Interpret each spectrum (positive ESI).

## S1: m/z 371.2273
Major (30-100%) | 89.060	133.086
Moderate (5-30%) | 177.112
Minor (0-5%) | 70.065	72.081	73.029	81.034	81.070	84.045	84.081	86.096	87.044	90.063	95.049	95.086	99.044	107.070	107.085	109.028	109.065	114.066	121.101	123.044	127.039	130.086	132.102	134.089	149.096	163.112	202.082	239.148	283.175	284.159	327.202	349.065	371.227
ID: [M+H]+ of C16H34O9, probably Octaethylene glycol, OCCOCCOCCOCCOCCOCCOCCOCCO. Likely class: Organooxygen compounds. Eluted at 1.8 min.
Possible structures for C16H34O9 [M+H]+ (probability): Octaethylene glycol, OCCOCCOCCOCCOCCOCCOCCOCCO, p=0.71; not listed, p=0.29
Assigned peaks: m/z 371.227 C16H35O9+ precursor; m/z 177.112 C8H17O4+ (piece *CCOCCOCCOCCO); m/z 133.086 C6H13O3+ (piece *CCOCCOCCO); m/z 89.060 C4H9O2+ (piece *CCOCCO); m/z 87.044 C4H7O2+

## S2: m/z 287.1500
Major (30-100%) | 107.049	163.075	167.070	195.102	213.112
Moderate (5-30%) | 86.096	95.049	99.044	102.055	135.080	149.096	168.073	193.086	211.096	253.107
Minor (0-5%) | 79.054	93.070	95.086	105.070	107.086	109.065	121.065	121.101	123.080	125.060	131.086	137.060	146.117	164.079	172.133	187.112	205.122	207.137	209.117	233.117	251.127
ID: Ion C14H23O6+, likely [M+H]+ of C14H22O6; structure open. Eluted at 1.8 min.
Possible structures for C14H22O6 [M+H]+ (probability): COc1cc(CCCO)cc(OC)c1OC(CO)CO, p=0.13; not listed, p=0.87
Assigned peaks: m/z 253.107 C13H17O5+ (CH6O lost); m/z 251.127 C14H19O4+ (2 H2O lost); m/z 233.117 C14H17O3+ (3 H2O lost); m/z 213.112 C11H17O4+ (C3H6O2 lost); m/z 211.096 C11H15O4+ (C3H8O2 lost); m/z 209.117 C12H17O3+ (C2H6O3 lost); m/z 205.122 C13H17O2+ (CH6O4 lost); m/z 195.102 C11H15O3+ (C3H8O3 lost); m/z 193.086 C11H13O3+ (C3H10O3 lost); m/z 167.070 C9H11O3+; m/z 149.096 C10H13O+; m/z 137.060 C8H9O2+; m/z 135.080 C9H11O+; m/z 125.060 C7H9O2+; m/z 121.101 C9H13+; m/z 107.049 C7H7O+; m/z 99.044 C5H7O2+; m/z 95.049 C6H7O+; m/z 93.070 C7H9+

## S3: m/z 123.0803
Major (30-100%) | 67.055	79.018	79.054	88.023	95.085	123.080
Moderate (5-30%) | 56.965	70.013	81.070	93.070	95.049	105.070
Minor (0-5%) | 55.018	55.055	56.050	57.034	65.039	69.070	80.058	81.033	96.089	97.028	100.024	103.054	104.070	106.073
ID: Ion C8H11O+, likely [M+H]+ of C8H10O; structure open. Eluted at 1.8 min.
Assigned peaks: m/z 123.080 C8H11O+ precursor; m/z 105.070 C8H9+ (H2O lost); m/z 95.085 C7H11+ (CO lost); m/z 95.049 C6H7O+ (C2H4 lost); m/z 93.070 C7H9+ (CH2O lost); m/z 81.070 C6H9+ (C2H2O lost); m/z 79.054 C6H7+ (C2H4O lost); m/z 79.018 C5H3O+ (C3H8 lost); m/z 67.055 C5H7+ (C3H4O lost); m/z 55.055 C4H7+ (C4H4O lost)

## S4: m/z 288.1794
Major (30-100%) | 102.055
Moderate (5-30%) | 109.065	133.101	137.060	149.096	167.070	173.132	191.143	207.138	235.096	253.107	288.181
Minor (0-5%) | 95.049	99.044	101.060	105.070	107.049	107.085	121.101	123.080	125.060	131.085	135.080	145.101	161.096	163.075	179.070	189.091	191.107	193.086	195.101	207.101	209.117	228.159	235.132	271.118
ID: Ion formula probably C14H26NO5+. Eluted at 1.8 min.
Assigned peaks: m/z 288.181 C14H26NO5+ precursor; m/z 209.117 C12H17O3+ (C2H9NO2 lost); m/z 207.138 C13H19O2+ (CH7NO3 lost); m/z 193.086 C11H13O3+ (C3H13NO2 lost); m/z 191.143 C13H19O+ (CH7NO4 lost); m/z 191.107 C12H15O2+ (C2H11NO3 lost); m/z 173.132 C13H17+; m/z 149.096 C10H13O+; m/z 137.060 C8H9O2+; m/z 135.080 C9H11O+; m/z 133.101 C10H13+; m/z 131.085 C10H11+; m/z 125.060 C7H9O2+; m/z 109.065 C7H9O+; m/z 102.055 C4H8NO2+; m/z 101.060 C5H9O2+; m/z 99.044 C5H7O2+

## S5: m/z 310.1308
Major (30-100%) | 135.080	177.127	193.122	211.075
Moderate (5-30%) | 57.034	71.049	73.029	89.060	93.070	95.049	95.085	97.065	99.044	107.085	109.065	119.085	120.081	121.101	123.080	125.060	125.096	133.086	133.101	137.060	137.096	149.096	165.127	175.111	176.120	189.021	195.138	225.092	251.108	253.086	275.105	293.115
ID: By mass alone: 149.096 C10H13O+, 137.096 C9H13O+, 135.080 C9H11O+, 133.101 C10H13+, 133.086 C6H13O3+, 125.096 C8H13O+, 125.060 C7H9O2+, 123.080 C8H11O+, 121.101 C9H13+, 120.081 C8H10N+, 119.085 C9H11+, 109.065 C7H9O+, 107.085 C8H11+, 99.044 C5H7O2+, 97.065 C6H9O+, 95.085 C7H11+, 95.049 C6H7O+, 93.070 C7H9+, 89.060 C4H9O2+, 73.029 C3H5O2+, 71.049 C4H7O+, 57.034 C3H5O+. Commonly read as 89.060 (polyethylene glycol unit), though other structures fit. Eluted at 1.9 min.

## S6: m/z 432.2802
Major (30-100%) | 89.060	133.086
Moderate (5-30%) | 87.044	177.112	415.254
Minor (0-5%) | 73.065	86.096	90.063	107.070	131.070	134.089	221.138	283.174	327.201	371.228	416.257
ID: [M+NH4]+ of C18H38O10, probably Nonaethylene glycol, OCCOCCOCCOCCOCCOCCOCCOCCOCCO. Likely class: Organooxygen compounds. Eluted at 1.9 min.
Possible structures for C18H38O10 [M+NH4]+ (probability): Nonaethylene glycol, OCCOCCOCCOCCOCCOCCOCCOCCOCCO, p=0.88; not listed, p=0.12
Assigned peaks: m/z 415.254 C18H39O10+ (NH3 lost); m/z 177.112 C8H17O4+ (piece *CCOCCOCCOCCO); m/z 133.086 C6H13O3+ (piece *CCOCCOCCO); m/z 89.060 C4H9O2+ (piece *CCOCCO); m/z 87.044 C4H7O2+

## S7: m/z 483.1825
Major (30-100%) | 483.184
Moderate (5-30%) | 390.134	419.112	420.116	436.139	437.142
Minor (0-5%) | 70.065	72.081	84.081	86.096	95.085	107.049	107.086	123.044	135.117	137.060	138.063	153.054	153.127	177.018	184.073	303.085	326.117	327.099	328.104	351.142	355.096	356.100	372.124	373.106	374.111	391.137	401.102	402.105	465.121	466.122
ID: Precursor loses C2H6O to 437.142. By mass alone: 153.127 C10H17O+, 153.054 C8H9O3+, 135.117 C10H15+, 107.086 C8H11+, 107.049 C7H7O+, 95.085 C7H11+, 86.096 C5H12N+, 84.081 C5H10N+, 72.081 C4H10N+, 70.065 C4H8N+. Eluted at 1.9 min.

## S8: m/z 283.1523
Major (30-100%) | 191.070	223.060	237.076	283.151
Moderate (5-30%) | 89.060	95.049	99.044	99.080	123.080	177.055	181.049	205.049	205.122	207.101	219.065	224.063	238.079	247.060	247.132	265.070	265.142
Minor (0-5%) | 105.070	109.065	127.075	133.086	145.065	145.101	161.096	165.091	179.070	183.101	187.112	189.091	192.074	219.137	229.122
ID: Precursor loses H2O to 265.142, 2 H2O to 247.132. By mass alone: 123.080 C8H11O+, 99.080 C6H11O+, 99.044 C5H7O2+, 95.049 C6H7O+, 89.060 C4H9O2+. Eluted at 1.9 min.

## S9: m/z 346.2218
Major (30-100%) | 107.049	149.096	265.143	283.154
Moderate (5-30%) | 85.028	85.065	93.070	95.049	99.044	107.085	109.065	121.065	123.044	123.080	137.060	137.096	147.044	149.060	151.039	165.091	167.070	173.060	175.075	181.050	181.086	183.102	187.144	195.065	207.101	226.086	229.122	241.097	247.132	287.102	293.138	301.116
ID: Ion formula probably C17H32NO6+. This scan alone may not settle the call. Eluted at 1.9 min.
Assigned peaks: m/z 283.154 C15H23O5+ (C2H9NO lost); m/z 265.143 C15H21O4+ (C2H11NO2 lost); m/z 247.132 C15H19O3+ (C2H13NO3 lost); m/z 229.122 C15H17O2+; m/z 183.102 C10H15O3+; m/z 181.086 C10H13O3+; m/z 181.050 C9H9O4+; m/z 175.075 C11H11O2+; m/z 173.060 C11H9O2+; m/z 167.070 C9H11O3+; m/z 165.091 C10H13O2+; m/z 151.039 C8H7O3+; m/z 149.096 C10H13O+; m/z 149.060 C9H9O2+; m/z 147.044 C9H7O2+; m/z 137.096 C9H13O+; m/z 137.060 C8H9O2+; m/z 123.080 C8H11O+; m/z 123.044 C7H7O2+; m/z 121.065 C8H9O+; m/z 109.065 C7H9O+; m/z 107.085 C8H11+; m/z 107.049 C7H7O+; m/z 99.044 C5H7O2+; m/z 95.049 C6H7O+; m/z 93.070 C7H9+; m/z 85.065 C5H9O+; m/z 85.028 C4H5O2+

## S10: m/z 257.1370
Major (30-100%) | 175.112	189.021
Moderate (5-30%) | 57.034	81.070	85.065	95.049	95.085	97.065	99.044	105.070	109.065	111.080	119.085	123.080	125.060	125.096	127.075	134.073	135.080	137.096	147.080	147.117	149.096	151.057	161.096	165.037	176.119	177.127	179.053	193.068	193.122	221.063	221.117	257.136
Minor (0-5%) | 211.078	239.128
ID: Ion formula probably C13H21O5+. This ion alone may not settle the call. Much of the strong signal is not assigned to this ion. Eluted at 1.9 min.

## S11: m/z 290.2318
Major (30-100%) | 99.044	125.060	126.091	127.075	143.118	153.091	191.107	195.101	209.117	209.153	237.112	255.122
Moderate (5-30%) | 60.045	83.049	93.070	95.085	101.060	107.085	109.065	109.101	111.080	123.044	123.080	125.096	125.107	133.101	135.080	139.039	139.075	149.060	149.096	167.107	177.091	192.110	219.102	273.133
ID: Ion formula probably C15H32NO4+. This scan alone may not settle the call. Eluted at 1.9 min.
Assigned peaks: m/z 209.153 C13H21O2+ (C2H11NO2 lost); m/z 153.091 C9H13O2+; m/z 149.096 C10H13O+; m/z 139.075 C8H11O2+; m/z 135.080 C9H11O+; m/z 133.101 C10H13+; m/z 127.075 C7H11O2+; m/z 125.096 C8H13O+; m/z 125.060 C7H9O2+; m/z 123.080 C8H11O+; m/z 123.044 C7H7O2+; m/z 111.080 C7H11O+; m/z 109.101 C8H13+; m/z 109.065 C7H9O+; m/z 107.085 C8H11+; m/z 101.060 C5H9O2+; m/z 99.044 C5H7O2+; m/z 95.085 C7H11+; m/z 93.070 C7H9+; m/z 83.049 C5H7O+

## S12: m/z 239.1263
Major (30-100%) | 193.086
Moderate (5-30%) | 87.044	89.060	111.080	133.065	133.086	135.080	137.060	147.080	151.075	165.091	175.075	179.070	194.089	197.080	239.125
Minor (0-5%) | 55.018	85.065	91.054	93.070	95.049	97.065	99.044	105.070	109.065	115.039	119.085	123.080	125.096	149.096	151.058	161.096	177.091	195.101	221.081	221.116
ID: Ion formula probably C13H19O4+. This scan alone may not settle the call. Eluted at 1.9 min.
Assigned peaks: m/z 239.125 C13H19O4+ precursor; m/z 197.080 C10H13O4+ (C3H6 lost); m/z 193.086 C11H13O3+ (C2H6O lost); m/z 179.070 C10H11O3+ (C3H8O lost); m/z 175.075 C11H11O2+ (C2H8O2 lost); m/z 165.091 C10H13O2+ (C3H6O2 lost); m/z 151.075 C9H11O2+ (C4H8O2 lost); m/z 149.096 C10H13O+ (C3H6O3 lost); m/z 147.080 C10H11O+ (C3H8O3 lost); m/z 137.060 C8H9O2+; m/z 135.080 C9H11O+; m/z 133.086 C6H13O3+; m/z 133.065 C9H9O+; m/z 119.085 C9H11+; m/z 111.080 C7H11O+; m/z 105.070 C8H9+; m/z 89.060 C4H9O2+; m/z 87.044 C4H7O2+

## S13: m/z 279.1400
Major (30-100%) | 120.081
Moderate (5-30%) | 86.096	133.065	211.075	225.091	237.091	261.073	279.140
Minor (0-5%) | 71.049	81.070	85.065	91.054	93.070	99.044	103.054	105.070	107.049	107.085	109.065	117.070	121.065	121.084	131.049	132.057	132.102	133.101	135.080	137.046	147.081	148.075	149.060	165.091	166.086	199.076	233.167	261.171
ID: Unknown. Eluted at 2.0 min.

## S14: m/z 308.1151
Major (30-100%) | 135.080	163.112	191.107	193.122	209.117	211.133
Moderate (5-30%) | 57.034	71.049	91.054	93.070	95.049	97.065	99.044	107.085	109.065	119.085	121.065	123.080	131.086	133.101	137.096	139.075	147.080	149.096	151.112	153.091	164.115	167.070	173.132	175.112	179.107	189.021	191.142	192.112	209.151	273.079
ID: Formula candidates: C15H19ClN3O2+ (88% of fragment height); C14H19N3O3P+ (100% of fragment height). Precursor loses H2O + NH3 to 273.079. By mass alone: 173.132 C13H17+, 163.112 C11H15O+, 151.112 C10H15O+, 149.096 C10H13O+, 137.096 C9H13O+, 135.080 C9H11O+, 133.101 C10H13+, 131.086 C10H11+, 123.080 C8H11O+, 121.065 C8H9O+, 119.085 C9H11+, 109.065 C7H9O+, 107.085 C8H11+, 99.044 C5H7O2+, 97.065 C6H9O+, 95.049 C6H7O+, 93.070 C7H9+, 91.054 C7H7+, 71.049 C4H7O+, 57.034 C3H5O+. Eluted at 2.0 min.

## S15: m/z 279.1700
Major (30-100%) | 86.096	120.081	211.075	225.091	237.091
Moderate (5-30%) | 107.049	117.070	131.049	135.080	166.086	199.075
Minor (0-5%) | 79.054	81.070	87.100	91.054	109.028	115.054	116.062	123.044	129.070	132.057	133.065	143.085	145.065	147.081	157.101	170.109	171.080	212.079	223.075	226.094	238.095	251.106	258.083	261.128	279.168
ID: Likely H-Leu-Phe-OH, CC(C)CC(N)C(=O)NC(Cc1ccccc1)C(=O)O or a close isomer (C15H22N2O3, [M+H]+). Likely class: Carboxylic acids and derivatives. Eluted at 2.0 min.
Possible structures for C15H22N2O3 [M+H]+ (probability): H-Leu-Phe-OH, CC(C)CC(N)C(=O)NC(Cc1ccccc1)C(=O)O, p=0.37; H-Ile-Phe, CCC(C)C(N)C(=O)NC(Cc1ccccc1)C(=O)O, p=0.03; not listed, p=0.60
Assigned peaks: m/z 279.168 C15H23N2O3+ precursor; m/z 166.086 C9H12NO2+; m/z 135.080 C9H11O+; m/z 131.049 C9H7O+; m/z 120.081 C8H10N+; m/z 117.070 C9H9+; m/z 107.049 C7H7O+; m/z 86.096 C5H12N+

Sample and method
Source given for the study: environmental samples
Acquired on: Q Exactive
Preparation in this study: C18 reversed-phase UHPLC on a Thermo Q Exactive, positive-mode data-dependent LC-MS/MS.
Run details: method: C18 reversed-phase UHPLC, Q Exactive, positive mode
Data set: EMP 500 Metabolomics
Keywords: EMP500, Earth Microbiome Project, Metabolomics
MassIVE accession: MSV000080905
